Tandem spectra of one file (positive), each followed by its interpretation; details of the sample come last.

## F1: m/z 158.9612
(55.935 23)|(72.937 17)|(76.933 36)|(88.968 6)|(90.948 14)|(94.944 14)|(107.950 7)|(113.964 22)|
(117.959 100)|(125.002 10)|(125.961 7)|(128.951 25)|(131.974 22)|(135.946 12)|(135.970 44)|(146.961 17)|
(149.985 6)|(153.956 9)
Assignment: Reads as inorganic or metal-containing ion. (p = 0.80). RT = 12.2 min

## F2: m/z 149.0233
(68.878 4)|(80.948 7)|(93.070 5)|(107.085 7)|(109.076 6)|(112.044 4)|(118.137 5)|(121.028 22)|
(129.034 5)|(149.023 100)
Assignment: Losses from the precursor: CO to 121.028. Best ion formula, uncertain: C8H5O3+. RT = 8.3 min

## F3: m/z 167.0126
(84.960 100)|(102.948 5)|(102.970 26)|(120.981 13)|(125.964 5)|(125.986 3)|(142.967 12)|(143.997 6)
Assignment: Reads as inorganic or metal-containing ion. (p = 0.80). RT = 6.7 min

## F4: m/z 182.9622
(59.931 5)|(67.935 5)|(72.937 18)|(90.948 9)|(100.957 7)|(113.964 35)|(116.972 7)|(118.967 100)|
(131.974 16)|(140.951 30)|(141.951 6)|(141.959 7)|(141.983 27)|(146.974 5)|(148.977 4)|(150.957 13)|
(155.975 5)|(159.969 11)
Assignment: Reads as inorganic or metal-containing ion. (p = 0.80). RT = 12.0 min

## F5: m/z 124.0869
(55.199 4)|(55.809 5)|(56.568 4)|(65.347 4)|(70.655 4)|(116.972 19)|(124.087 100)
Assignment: Best ion formula, uncertain: C6H10N3+. This scan alone may not settle the call. RT = 10.5 min

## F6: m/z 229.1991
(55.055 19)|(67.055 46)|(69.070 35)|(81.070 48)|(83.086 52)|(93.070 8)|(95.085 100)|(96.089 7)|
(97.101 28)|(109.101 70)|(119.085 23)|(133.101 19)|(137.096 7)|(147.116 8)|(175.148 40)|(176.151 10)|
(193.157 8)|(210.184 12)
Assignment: The ion is C13H26NO2+. The selected precursor is its M+1 isotope peak. (p = 0.98). RT = 4.7 min

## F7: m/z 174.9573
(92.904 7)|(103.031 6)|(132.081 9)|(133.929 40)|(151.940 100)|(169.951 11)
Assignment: Reads as inorganic or metal-containing ion. (p = 0.80). RT = 9.3 min

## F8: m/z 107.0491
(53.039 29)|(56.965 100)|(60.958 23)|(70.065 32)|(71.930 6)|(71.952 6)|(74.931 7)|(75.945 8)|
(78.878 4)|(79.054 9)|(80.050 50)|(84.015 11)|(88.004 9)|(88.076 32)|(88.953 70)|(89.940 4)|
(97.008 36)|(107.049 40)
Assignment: No confident formula. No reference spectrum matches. RT = 0.3 min

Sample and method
Instrument: Q Exactive
Study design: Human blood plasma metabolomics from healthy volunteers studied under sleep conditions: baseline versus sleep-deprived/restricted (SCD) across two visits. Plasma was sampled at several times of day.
Sample metadata: run type: blank; method: C18 positive mode Q Exactive
Project: ONR Primary - Human-Plasma
